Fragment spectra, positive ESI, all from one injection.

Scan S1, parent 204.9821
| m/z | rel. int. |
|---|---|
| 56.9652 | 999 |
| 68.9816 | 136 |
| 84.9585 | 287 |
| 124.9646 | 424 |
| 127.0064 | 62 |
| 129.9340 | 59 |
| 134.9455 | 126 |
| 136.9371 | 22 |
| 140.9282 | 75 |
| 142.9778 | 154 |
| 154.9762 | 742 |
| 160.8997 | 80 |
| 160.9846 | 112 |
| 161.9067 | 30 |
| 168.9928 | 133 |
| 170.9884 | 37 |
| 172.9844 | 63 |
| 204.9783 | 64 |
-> Reads as inorganic or metal-containing ion. Confidence 0.80. It comes off at 6.8 min.

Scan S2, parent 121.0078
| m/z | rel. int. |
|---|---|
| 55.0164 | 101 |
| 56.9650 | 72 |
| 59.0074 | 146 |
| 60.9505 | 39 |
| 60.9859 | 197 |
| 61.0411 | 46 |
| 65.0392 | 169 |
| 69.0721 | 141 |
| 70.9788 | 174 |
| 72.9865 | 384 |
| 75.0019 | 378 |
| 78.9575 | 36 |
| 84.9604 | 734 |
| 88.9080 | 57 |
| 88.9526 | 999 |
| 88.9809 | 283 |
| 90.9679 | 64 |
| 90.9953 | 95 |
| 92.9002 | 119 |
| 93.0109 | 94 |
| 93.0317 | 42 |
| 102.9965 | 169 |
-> Reads as inorganic or metal-containing ion. This scan alone may not settle the call. Confidence 0.77. It comes off at 6.8 min.

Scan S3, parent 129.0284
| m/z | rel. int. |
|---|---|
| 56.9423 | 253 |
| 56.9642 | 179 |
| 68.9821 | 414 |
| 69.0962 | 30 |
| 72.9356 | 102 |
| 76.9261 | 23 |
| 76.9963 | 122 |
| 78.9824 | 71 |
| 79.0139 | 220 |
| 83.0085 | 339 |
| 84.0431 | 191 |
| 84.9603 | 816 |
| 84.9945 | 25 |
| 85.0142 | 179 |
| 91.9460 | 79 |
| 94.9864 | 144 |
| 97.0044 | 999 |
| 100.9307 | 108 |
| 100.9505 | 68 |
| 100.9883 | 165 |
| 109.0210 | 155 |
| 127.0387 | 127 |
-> Reads as inorganic or metal-containing ion. This scan alone may not settle the call. Confidence 0.78. It comes off at 7.0 min.

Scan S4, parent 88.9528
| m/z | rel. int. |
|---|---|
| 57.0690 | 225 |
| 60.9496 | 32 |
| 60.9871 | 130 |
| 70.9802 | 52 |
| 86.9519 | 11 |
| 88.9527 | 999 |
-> Reads as inorganic or metal-containing ion. Confidence 0.80. It comes off at 7.1 min.

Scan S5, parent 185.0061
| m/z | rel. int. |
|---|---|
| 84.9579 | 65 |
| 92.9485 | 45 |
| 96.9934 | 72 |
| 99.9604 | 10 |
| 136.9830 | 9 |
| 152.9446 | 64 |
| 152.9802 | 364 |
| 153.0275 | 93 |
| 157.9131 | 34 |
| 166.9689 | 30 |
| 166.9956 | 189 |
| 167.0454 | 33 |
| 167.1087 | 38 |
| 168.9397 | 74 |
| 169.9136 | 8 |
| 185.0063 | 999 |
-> Reads as inorganic or metal-containing ion. This scan alone may not settle the call. Confidence 0.75. It comes off at 7.1 min.

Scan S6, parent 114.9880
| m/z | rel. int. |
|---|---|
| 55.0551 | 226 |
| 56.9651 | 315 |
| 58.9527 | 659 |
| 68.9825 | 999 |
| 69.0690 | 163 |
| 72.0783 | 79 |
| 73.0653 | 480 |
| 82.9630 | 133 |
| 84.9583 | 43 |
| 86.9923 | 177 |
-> Reads as inorganic or metal-containing ion. Confidence 0.80. It comes off at 7.1 min.

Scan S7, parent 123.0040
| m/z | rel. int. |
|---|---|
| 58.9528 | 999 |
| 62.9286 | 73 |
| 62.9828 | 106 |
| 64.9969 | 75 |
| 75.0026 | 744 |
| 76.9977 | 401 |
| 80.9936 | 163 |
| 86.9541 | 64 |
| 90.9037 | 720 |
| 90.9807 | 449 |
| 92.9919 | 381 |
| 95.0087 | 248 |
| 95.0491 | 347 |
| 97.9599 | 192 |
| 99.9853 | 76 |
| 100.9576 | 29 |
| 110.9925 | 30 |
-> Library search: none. No formula scored well. Mass differences fit CO to 95.0087, C2H2O to 80.9936, CH2O2 to 76.9977, C2H4O2 to 62.9828. It comes off at 7.1 min.

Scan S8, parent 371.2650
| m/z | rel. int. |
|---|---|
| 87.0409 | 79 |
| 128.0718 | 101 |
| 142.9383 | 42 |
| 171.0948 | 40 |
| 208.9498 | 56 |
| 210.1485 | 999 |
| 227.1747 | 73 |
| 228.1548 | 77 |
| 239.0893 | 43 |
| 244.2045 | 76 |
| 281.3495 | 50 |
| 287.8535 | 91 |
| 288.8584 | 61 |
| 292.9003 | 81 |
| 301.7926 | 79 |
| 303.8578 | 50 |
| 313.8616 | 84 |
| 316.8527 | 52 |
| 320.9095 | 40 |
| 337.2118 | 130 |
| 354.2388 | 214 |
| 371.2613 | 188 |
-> [M+H]+ of C18H34N4O4; best candidate, uncertain: N'-[6-[(6-amino-6-oxohexanoyl)amino]hexyl]hexanediamide, NC(=O)CCCCC(=O)NCCCCCCNC(=O)CCCCC(N)=O. This scan alone may not settle the call. Confidence 0.51. It comes off at 7.1 min.
Candidates for C18H34N4O4 [M+H]+, with the chance of each: N'-[6-[(6-amino-6-oxohexanoyl)amino]hexyl]hexanediamide, NC(=O)CCCCC(=O)NCCCCCCNC(=O)CCCCC(N)=O (51%); something else (49%)
Peaks: 371.2613 C18H35N4O4+ (precursor); 354.2388 C18H32N3O4+ loss of NH3; 244.2045 C17H26N+ loss of CH9N3O4; 227.1747 C12H23N2O2+ loss of C6H12N2O2; 210.1485 C12H20NO2+ loss of C6H15N3O2

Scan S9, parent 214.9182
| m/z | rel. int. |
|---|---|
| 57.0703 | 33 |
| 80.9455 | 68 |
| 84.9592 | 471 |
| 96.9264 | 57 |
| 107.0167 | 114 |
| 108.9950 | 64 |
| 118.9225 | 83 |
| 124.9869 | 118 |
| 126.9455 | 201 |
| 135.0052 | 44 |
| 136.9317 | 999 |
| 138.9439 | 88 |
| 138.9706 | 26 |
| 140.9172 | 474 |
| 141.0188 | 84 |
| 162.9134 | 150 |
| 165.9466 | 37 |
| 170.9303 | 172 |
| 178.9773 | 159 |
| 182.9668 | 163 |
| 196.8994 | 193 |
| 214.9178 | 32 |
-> Reads as inorganic or metal-containing ion. Confidence 0.80. It comes off at 7.2 min.

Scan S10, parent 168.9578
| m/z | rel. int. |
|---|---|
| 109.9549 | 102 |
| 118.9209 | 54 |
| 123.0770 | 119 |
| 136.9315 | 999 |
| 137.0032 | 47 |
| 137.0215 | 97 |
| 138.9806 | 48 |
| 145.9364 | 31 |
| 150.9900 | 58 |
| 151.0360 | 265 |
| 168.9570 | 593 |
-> Reads as inorganic or metal-containing ion. This scan alone may not settle the call. Confidence 0.78. It comes off at 7.2 min.

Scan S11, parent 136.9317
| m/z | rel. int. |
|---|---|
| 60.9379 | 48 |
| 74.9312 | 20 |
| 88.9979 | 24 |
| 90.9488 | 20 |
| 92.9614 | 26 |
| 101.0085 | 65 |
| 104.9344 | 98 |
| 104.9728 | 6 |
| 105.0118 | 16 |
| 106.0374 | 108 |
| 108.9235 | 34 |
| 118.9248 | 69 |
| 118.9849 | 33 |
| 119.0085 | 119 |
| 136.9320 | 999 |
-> Reads as inorganic or metal-containing ion. This scan alone may not settle the call. Confidence 0.69. It comes off at 7.3 min.

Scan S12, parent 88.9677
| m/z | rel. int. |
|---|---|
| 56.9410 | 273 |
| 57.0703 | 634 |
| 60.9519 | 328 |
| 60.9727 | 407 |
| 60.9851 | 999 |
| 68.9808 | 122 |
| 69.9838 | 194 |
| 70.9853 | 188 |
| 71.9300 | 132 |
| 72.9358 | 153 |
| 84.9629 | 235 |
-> Reads as inorganic or metal-containing ion. Confidence 0.80. It comes off at 7.3 min.

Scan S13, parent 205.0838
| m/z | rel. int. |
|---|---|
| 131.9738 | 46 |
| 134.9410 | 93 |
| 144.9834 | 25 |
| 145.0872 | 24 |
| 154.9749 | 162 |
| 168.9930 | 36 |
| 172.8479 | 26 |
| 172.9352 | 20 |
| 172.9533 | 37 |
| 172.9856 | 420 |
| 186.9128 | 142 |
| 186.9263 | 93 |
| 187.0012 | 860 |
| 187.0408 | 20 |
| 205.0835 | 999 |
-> Reads as inorganic or metal-containing ion. This scan alone may not settle the call. Confidence 0.76. It comes off at 7.3 min.

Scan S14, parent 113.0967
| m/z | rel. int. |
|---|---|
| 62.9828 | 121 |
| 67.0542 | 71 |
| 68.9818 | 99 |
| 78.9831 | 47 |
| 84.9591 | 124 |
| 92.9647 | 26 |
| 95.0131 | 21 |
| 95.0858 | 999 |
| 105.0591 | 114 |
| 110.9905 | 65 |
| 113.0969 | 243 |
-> Ion C7H13O+, likely [M+H]+ of C7H12O; structure open. This scan alone may not settle the call. Confidence 0.82. It comes off at 7.4 min.
Candidates for C7H12O [M+H]+, with the chance of each: 2-methylcyclohexanone, CC1CCCCC1=O (40%); 4-methylcyclohexanone, CC1CCC(=O)CC1 (11%); 5-Methyl-5-hexen-2-one, C=C(C)CCC(C)=O (4%); 3-methylcyclohexanone, CC1CCCC(=O)C1 (3%); 5-Hepten-2-one, CC=CCCC(C)=O (3%); something else (39%)
Peaks: 113.0969 C7H13O+ (precursor); 95.0858 C7H11+ loss of H2O; 67.0542 C5H7+ loss of C2H6O

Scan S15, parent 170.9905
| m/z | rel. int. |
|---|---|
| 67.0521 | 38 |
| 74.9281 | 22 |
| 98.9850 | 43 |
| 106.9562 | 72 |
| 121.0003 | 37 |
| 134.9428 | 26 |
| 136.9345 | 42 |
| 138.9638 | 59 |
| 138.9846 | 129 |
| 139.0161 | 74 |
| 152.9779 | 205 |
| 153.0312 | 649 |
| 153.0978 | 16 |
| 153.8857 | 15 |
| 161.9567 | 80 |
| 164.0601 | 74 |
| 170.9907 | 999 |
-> Probably not a sample metabolite as such: calcium adduct ion, CaC4H7N2OS+. Confidence 0.69. It comes off at 7.4 min.

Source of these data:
Species: Mus musculus
Acquired on: 6545 Q-TOF LC/MS
Health: ARDS
Material: bronchoalveolar lavage fluid
Latitude and longitude as deposited: 40.00 N, 83.02 W
Extract: chloroform-methanol-water (1:3:1)
Treatment: ARDS, sham treatment
Dataset: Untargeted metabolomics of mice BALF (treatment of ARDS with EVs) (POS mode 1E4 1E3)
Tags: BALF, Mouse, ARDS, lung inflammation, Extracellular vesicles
